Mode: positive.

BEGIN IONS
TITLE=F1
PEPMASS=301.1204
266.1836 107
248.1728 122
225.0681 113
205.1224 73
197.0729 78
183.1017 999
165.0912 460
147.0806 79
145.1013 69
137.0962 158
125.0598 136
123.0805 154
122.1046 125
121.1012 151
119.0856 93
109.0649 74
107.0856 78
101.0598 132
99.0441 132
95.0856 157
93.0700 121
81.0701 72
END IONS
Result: Best ion formula, uncertain: C16H22KO3+. This ion alone may not settle the call. Confidence 0.56. tR 7.8 min.
Fragment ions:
81.0701 C6H9+
93.0700 C7H9+
95.0856 C7H11+
99.0441 C5H7O2+
101.0598 C5H9O2+
107.0856 C8H11+
109.0649 C7H9O+
119.0856 C9H11+
125.0598 C7H9O2+
137.0962 C9H13O+
147.0806 C10H11O+
165.0912 C10H13O2+
183.1017 C10H15O3+
197.0729 C12H14K+
205.1224 C13H17O2+
225.0681 C13H14KO+

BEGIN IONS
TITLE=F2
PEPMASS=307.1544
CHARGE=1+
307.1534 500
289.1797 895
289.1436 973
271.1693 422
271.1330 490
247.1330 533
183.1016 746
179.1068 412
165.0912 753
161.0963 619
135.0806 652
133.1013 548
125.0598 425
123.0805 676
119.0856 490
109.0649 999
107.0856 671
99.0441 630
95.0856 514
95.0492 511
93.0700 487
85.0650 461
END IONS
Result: Best ion formula, uncertain: C17H23O5+. This scan alone may not settle the call. Confidence 0.76. tR 7.8 min.
Fragment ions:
85.0650 C5H9O+
93.0700 C7H9+
95.0492 C6H7O+
95.0856 C7H11+
99.0441 C5H7O2+
107.0856 C8H11+
109.0649 C7H9O+
119.0856 C9H11+
125.0598 C7H9O2+
161.0963 C11H13O+
165.0912 C10H13O2+
179.1068 C11H15O2+
183.1016 C10H15O3+
247.1330 C15H19O3+
271.1330 C17H19O3+
289.1436 C17H21O4+
307.1534 C17H23O5+ precursor

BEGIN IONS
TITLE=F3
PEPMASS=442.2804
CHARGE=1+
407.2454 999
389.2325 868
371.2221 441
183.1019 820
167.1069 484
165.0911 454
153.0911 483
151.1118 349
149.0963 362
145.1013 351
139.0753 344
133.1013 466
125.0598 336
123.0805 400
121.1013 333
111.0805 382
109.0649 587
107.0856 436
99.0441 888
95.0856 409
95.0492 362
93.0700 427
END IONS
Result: C23H40NO7+; most likely C23H36O7 as [M+NH4]+. No structure assigned. Confidence 0.95. tR 8.2 min.
Fragment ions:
93.0700 C7H9+
95.0492 C6H7O+
95.0856 C7H11+
99.0441 C5H7O2+
107.0856 C8H11+
109.0649 C7H9O+
111.0805 C7H11O+
125.0598 C7H9O2+
139.0753 C8H11O2+
151.1118 C10H15O+
153.0911 C9H13O2+
165.0911 C10H13O2+
167.1069 C10H15O2+
183.1019 C10H15O3+
371.2221 C23H31O4+
389.2325 C23H33O5+

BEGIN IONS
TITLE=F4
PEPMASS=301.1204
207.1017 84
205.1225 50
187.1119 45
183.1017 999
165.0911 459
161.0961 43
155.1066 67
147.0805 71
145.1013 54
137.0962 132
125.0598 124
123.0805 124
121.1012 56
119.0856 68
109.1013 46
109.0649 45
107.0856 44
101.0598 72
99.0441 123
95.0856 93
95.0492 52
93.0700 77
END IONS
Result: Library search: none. Formula candidates: C14H22O5P+, score 0.37; C15H22ClO4+, score 0.09. Small ions: 165.0911 C10H13O2+, 155.1066 C9H15O2+, 137.0962 C9H13O+, 125.0598 C7H9O2+, 119.0856 C9H11+, 101.0598 C5H9O2+, 99.0441 C5H7O2+, 95.0856 C7H11+, 95.0492 C6H7O+, 93.0700 C7H9+. tR 8.3 min.

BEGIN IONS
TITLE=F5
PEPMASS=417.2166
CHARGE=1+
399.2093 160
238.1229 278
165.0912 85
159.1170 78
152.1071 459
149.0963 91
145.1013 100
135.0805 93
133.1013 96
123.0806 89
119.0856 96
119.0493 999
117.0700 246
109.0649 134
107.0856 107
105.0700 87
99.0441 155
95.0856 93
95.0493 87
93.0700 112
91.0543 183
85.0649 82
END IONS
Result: Best ion formula, uncertain: C26H29N2O3+. This scan alone may not settle the call. Confidence 0.74. tR 9.3 min.
Ranked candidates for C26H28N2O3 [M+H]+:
Cc1ccc(C(=O)NC(Cc2ccccc2)C(=O)NC(CO)Cc2ccccc2)cc1 0.15
Cc1cccc(C(=O)NC(Cc2ccccc2)C(=O)NC(CO)Cc2ccccc2)c1 0.12
something else 0.73
Fragment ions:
85.0649 C5H9O+
91.0543 C7H7+
93.0700 C7H9+
95.0493 C6H7O+
95.0856 C7H11+
99.0441 C5H7O2+
105.0700 C8H9+
107.0856 C8H11+
109.0649 C7H9O+
117.0700 C9H9+
119.0493 C8H7O+
119.0856 C9H11+
152.1071 C9H14NO+
159.1170 C12H15+
165.0912 C10H13O2+
238.1229 C16H16NO+

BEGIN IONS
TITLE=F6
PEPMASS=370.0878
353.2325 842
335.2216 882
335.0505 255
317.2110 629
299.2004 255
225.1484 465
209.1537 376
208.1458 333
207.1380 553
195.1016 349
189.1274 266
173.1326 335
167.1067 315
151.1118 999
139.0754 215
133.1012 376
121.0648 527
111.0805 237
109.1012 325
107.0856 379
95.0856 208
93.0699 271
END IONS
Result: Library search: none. Formula: undetermined. Neutral losses: H2O + NH3 to 335.0505. Small ions: 167.1067 C10H15O2+, 151.1118 C10H15O+, 139.0754 C8H11O2+, 121.0648 C8H9O+, 111.0805 C7H11O+, 109.1012 C8H13+, 107.0856 C8H11+, 95.0856 C7H11+, 93.0699 C7H9+. tR 9.3 min.

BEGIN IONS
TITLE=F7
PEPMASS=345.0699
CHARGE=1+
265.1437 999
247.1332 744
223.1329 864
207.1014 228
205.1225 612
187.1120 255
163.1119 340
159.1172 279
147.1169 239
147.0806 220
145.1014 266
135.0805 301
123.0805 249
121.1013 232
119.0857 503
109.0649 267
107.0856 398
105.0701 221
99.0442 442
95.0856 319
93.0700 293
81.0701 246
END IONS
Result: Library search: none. Formula: undetermined. Small ions: 119.0857 C9H11+, 109.0649 C7H9O+, 107.0856 C8H11+, 105.0701 C8H9+, 99.0442 C5H7O2+, 95.0856 C7H11+, 93.0700 C7H9+, 81.0701 C6H9+. tR 10.0 min.

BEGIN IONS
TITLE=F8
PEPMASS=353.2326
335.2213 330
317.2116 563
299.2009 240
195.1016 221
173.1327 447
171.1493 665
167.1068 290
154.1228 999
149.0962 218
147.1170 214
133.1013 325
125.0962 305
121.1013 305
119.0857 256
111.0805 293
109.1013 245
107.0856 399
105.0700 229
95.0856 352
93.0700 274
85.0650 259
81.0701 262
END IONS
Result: Ion formula C20H33O5+; adduct and structure open. This ion alone may not settle the call. Confidence 0.97. tR 10.0 min.
Fragment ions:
81.0701 C6H9+
85.0650 C5H9O+
93.0700 C7H9+
95.0856 C7H11+
105.0700 C8H9+
107.0856 C8H11+
109.1013 C8H13+
111.0805 C7H11O+
119.0857 C9H11+
125.0962 C8H13O+
147.1170 C11H15+
167.1068 C10H15O2+
173.1327 C13H17+
195.1016 C11H15O3+
299.2009 C20H27O2+
317.2116 C20H29O3+
335.2213 C20H31O4+

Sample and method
Source given for the study: environmental samples
Mass spectrometer: Q Exactive
Study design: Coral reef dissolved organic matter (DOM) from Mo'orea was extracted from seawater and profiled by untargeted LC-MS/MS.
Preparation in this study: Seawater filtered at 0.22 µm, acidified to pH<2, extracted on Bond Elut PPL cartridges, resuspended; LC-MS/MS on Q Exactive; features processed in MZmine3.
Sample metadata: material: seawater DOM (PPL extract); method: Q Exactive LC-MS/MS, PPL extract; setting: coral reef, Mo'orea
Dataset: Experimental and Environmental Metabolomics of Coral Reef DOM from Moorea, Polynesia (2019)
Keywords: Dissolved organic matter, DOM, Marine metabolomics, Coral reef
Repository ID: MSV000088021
